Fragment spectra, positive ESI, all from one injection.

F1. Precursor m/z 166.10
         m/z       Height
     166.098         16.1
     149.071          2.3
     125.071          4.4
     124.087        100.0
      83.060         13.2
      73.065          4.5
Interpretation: Unassigned. Observed at 0.7 min.

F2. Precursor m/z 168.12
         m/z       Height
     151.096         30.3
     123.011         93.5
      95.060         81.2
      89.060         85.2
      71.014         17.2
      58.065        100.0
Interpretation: Not annotated. Observed at 0.7 min.

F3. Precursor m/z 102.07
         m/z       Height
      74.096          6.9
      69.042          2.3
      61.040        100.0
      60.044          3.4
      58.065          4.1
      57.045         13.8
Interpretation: No annotation. Observed at 0.7 min.

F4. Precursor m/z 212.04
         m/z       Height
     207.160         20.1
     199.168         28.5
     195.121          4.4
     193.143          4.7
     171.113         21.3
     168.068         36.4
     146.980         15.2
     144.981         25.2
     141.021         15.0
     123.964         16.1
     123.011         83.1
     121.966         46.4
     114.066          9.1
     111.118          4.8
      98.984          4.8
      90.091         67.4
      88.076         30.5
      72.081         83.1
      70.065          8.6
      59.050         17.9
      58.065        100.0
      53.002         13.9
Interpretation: Fragments with one fitting formula: 59.050 C3H7O+. Observed at 0.8 min.

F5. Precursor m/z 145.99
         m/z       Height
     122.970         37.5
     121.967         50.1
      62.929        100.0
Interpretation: Reads as inorganic or metal-containing ion. (p = 0.80). Observed at 0.8 min.

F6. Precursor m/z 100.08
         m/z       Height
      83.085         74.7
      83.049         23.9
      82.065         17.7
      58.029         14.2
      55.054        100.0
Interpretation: No annotation. Observed at 0.8 min.

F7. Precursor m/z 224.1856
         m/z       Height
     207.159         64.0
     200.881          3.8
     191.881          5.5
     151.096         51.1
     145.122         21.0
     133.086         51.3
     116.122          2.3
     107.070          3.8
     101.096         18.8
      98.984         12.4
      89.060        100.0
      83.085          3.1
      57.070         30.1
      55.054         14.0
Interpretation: Unassigned. Observed at 0.8 min.

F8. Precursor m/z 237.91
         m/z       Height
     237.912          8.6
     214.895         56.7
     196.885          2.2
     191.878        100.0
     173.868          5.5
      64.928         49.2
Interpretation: Reads as inorganic or metal-containing ion. (p = 0.80). Observed at 0.8 min.

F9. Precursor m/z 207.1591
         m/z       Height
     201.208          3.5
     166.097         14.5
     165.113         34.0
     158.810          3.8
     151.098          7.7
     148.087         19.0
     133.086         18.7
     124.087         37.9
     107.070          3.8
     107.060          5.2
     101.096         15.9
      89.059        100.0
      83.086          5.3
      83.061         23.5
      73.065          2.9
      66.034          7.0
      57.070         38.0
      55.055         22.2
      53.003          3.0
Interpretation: Fragments with one fitting formula: 151.098 C7H11N4+, 148.087 C8H10N3+, 133.086 C6H13O3+, 124.087 C6H10N3+, 107.060 C6H7N2+, 101.096 C6H13O+, 89.059 C4H9O2+, 83.061 C4H7N2+, 66.034 C4H4N+, 57.070 C4H9+. Commonly read as 133.086 (polyethylene glycol unit), 89.059 (polyethylene glycol unit), though other structures fit. Observed at 0.8 min.

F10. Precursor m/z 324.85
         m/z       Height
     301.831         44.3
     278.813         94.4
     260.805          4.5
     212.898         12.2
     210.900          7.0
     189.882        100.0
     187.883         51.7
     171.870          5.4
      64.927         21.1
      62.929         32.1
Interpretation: Reads as inorganic or metal-containing ion. (p = 0.80). Observed at 0.8 min.

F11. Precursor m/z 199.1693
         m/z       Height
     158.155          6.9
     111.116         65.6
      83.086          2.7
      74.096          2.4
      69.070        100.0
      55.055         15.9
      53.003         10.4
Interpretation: Fragments with one fitting formula: 111.116 C8H15+, 69.070 C5H9+, 55.055 C4H7+. Observed at 0.8 min.

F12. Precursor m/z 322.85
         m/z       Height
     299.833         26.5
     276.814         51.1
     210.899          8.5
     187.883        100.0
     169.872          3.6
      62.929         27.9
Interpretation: Reads as inorganic or metal-containing ion. (p = 0.80). Observed at 0.9 min.

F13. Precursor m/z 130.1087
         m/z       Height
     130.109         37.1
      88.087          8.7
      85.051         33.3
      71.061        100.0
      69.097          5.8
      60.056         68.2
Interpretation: Fragments with one fitting formula: 88.087 C3H10N3+, 71.061 C3H7N2+. Observed at 0.9 min.

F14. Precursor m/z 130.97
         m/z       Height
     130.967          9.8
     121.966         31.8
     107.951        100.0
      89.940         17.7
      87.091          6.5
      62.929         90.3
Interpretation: Reads as inorganic or metal-containing ion. (p = 0.80). Observed at 0.9 min.

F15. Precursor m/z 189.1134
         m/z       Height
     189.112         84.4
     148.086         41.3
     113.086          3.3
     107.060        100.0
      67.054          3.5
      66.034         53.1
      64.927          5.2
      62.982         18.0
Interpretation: Fragments with one fitting formula: 107.060 C6H7N2+, 66.034 C4H4N+. Observed at 0.9 min.

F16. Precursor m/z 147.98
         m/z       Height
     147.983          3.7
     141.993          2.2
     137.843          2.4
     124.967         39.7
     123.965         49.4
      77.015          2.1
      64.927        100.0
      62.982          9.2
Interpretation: Reads as inorganic or metal-containing ion. (p = 0.80). Observed at 0.9 min.

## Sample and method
Organism: Homo sapiens
MS platform: Q Exactive
Smoking: Smoker
Material: urine
Clinical group: resistant hypertension patients
Method: pHILIC, Q Exactive, positive mode MS/MS
Extract: chloroform/methanol/water (1:3:1)
Title: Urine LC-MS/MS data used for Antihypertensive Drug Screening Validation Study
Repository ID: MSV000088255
